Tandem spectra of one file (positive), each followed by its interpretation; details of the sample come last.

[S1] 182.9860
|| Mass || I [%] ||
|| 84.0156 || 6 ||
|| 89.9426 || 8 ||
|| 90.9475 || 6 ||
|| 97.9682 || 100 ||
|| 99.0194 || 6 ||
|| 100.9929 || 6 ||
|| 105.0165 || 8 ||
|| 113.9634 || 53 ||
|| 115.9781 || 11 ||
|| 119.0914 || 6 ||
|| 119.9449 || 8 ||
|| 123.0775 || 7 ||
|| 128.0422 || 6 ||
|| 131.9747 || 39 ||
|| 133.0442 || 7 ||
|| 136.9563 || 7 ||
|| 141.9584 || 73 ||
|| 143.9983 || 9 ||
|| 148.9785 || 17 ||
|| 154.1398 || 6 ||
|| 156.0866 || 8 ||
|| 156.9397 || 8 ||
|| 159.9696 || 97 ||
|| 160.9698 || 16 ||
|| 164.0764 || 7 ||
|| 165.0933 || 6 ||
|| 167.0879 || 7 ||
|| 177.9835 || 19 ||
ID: Likely inorganic or metal-containing ion. Elutes at 0.8 min.

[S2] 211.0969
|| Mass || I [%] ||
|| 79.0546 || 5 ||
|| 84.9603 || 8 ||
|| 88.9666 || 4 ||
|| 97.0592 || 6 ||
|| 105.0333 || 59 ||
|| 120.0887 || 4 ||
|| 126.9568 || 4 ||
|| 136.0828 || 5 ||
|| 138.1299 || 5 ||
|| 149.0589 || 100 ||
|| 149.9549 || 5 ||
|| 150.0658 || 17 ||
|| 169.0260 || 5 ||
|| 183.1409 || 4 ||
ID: The ion is C11H15O4+. This scan alone may not settle the call. Elutes at 0.8 min.

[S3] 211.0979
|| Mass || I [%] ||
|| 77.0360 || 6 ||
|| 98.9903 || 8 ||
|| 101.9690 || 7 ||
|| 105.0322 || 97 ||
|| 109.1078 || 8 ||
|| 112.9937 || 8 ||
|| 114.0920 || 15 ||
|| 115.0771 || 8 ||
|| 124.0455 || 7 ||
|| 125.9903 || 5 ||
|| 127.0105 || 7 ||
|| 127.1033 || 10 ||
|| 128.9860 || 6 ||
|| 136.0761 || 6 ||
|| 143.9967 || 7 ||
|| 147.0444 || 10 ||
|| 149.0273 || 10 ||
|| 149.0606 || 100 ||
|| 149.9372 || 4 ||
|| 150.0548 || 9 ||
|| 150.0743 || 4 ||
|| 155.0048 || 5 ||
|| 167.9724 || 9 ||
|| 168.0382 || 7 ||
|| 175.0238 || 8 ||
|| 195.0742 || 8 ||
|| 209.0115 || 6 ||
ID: Ion formula probably C11H15O4+. Elutes at 0.8 min.

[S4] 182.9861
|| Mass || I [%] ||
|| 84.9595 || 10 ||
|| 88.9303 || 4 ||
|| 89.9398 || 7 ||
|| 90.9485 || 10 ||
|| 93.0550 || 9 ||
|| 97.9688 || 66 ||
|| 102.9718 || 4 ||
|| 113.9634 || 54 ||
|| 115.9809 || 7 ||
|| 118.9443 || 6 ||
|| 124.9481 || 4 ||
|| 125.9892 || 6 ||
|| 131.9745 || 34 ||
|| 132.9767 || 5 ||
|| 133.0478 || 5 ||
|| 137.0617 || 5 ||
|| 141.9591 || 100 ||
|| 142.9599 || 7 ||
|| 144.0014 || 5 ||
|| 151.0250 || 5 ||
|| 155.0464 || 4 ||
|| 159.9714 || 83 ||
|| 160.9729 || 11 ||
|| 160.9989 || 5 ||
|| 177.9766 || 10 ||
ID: Likely inorganic or metal-containing ion. Elutes at 0.8 min.

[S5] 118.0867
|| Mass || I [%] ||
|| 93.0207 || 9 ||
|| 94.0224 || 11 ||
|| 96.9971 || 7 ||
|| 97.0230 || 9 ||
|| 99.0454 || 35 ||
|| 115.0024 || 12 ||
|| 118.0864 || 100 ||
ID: Ion formula probably C5H12NO2+. Elutes at 0.8 min.

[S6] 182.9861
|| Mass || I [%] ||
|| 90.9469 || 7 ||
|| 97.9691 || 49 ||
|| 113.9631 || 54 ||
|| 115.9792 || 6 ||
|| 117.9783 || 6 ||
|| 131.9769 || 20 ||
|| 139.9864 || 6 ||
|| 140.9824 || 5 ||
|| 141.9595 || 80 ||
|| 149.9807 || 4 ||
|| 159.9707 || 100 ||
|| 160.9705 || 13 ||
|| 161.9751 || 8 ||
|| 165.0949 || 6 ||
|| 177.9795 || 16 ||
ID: Likely inorganic or metal-containing ion. Elutes at 0.8 min.

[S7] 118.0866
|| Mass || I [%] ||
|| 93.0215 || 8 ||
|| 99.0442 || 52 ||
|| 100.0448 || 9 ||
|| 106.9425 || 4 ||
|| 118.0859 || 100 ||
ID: The ion is C5H12NO2+. Elutes at 0.8 min.

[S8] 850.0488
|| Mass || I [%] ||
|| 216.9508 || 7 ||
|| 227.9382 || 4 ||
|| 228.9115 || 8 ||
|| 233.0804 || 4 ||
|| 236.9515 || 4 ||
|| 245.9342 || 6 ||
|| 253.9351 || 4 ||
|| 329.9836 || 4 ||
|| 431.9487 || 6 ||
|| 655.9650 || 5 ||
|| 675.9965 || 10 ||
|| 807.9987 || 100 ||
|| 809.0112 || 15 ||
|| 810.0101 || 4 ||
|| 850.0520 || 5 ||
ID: Ion formula probably C36H25KN7O10S3+. Elutes at 0.8 min.
Peak formulas, by exact mass: 850.0520: C36H25KN7O10S3+ (precursor); 809.0112: C33H20KN7O10S3+•; 807.9987: C33H19KN7O10S3+ loss of C3H6; 228.9115: C3HO8S2+

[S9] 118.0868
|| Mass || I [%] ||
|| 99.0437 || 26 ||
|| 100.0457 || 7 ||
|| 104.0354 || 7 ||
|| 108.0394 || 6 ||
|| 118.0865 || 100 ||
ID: Ion formula probably C5H12NO2+. Elutes at 0.9 min.

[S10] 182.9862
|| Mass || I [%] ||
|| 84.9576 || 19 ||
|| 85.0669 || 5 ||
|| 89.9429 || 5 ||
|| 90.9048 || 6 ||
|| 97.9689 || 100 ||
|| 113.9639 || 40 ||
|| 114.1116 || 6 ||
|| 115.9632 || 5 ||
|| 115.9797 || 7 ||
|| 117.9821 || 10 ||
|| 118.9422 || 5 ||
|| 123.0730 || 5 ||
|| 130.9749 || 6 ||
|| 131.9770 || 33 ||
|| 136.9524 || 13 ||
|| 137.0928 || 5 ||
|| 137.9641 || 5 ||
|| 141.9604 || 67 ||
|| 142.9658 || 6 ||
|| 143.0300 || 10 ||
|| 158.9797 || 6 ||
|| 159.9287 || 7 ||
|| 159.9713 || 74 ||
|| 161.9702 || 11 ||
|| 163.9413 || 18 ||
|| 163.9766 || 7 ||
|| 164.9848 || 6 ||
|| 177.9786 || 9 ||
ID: Likely inorganic or metal-containing ion. Elutes at 0.9 min.

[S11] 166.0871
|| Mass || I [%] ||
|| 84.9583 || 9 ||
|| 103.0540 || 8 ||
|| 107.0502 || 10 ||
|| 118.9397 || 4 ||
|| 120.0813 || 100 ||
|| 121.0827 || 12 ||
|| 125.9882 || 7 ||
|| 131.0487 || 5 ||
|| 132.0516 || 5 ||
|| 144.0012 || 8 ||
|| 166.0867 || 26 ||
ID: [M+H]+ of C9H11NO2, probably Phenylalanine, NC(Cc1ccccc1)C(=O)O. This scan alone may not settle the call. Elutes at 0.9 min.
Peak formulas, by exact mass: 166.0867: C9H12NO2+ (precursor); 131.0487: C9H7O+ loss of H2O + NH3; 120.0813: C8H10N+ phenylalanine immonium; 107.0502: C7H7O+ loss of C2H5NO; 103.0540: C8H7+ loss of CH5NO2
Chance of each structure for C9H11NO2 [M+H]+: Phenylalanine, NC(Cc1ccccc1)C(=O)O (0.78); other (0.22)

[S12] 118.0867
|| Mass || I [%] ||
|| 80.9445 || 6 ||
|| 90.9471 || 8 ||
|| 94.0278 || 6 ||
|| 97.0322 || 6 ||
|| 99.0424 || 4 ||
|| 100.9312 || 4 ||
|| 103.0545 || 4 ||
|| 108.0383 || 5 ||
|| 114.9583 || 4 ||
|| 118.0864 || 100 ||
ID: Ion formula probably C5H12NO2+. Elutes at 0.9 min.

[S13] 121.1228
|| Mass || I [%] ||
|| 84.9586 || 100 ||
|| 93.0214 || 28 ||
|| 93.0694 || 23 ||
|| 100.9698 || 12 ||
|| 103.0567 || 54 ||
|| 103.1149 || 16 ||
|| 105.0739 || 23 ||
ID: Ion formula probably C6H17O2+. Another ion of the same compound would help confirm this. Elutes at 0.9 min.

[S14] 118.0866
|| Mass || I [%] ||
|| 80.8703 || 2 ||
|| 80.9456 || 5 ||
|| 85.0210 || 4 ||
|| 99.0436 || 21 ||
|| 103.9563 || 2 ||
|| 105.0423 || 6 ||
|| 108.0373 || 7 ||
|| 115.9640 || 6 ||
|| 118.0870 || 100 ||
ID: Ion formula probably C5H12NO2+. Elutes at 0.9 min.

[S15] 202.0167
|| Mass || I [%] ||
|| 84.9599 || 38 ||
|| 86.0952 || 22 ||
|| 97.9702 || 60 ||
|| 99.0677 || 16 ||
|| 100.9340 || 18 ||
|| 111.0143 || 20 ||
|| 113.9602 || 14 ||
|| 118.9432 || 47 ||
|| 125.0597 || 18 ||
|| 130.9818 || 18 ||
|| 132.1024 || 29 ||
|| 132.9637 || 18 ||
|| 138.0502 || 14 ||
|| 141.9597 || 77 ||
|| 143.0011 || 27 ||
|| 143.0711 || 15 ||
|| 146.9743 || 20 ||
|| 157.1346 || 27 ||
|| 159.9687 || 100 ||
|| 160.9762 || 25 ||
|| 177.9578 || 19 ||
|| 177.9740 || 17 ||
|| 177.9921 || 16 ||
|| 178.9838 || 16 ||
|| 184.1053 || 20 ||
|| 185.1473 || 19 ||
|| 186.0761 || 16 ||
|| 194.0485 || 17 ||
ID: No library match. Formula: undetermined. Precursor loses C3H6 to 159.9687. Elutes at 0.9 min.

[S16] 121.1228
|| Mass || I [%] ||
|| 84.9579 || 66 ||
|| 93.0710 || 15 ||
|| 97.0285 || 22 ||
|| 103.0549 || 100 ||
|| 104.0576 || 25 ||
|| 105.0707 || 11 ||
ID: Ion formula probably C6H17O2+. Another ion of the same compound would help confirm this. Elutes at 0.9 min.

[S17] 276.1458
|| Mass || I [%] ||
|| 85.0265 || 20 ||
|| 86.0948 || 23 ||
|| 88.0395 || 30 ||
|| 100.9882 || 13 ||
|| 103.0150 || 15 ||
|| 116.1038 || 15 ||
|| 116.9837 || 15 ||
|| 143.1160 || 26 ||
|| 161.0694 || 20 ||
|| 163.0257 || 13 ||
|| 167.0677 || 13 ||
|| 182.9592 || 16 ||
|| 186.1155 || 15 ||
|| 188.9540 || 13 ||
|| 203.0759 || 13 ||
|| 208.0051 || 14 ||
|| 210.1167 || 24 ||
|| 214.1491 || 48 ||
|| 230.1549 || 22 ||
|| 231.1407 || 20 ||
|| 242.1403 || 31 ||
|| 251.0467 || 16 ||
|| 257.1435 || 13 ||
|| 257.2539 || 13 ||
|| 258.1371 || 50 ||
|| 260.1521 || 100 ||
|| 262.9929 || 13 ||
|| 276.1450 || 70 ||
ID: The ion is C12H22NO6+. This scan alone may not settle the call. Much of the strong signal is not assigned to this ion. Elutes at 1.0 min.

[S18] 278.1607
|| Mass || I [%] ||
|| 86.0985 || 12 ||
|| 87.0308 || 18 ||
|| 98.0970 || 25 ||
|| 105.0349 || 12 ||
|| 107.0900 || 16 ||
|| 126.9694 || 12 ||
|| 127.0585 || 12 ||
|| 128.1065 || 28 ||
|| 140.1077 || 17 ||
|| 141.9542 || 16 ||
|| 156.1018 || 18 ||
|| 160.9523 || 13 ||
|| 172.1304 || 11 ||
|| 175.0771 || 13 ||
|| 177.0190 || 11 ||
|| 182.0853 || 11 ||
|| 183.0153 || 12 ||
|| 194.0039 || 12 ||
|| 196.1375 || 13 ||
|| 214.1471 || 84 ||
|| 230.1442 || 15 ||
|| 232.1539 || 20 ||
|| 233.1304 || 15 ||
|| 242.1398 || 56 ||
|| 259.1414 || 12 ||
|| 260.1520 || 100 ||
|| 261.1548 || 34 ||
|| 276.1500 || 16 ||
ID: Ion formula probably C12H24NO6+. Elutes at 1.0 min.

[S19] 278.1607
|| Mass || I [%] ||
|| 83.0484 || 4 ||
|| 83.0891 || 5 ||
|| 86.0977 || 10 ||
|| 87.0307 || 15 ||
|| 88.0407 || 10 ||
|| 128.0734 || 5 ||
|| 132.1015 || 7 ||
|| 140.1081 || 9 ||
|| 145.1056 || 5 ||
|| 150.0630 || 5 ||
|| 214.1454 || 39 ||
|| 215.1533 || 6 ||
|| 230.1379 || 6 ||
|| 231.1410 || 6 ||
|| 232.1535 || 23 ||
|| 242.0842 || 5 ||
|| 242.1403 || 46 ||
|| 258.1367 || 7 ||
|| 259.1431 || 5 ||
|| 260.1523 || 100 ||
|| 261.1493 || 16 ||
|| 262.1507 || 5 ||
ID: Ion formula probably C12H24NO6+. This scan alone may not settle the call. Elutes at 1.0 min.

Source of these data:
Source: Homo sapiens
Instrument: maXis
Material: stool
Treatment: antibiotic use: <1 month
Clinical group: rotavirus vaccine responder
Cesarean delivery: Yes
Extract: 90% ethanol
Study: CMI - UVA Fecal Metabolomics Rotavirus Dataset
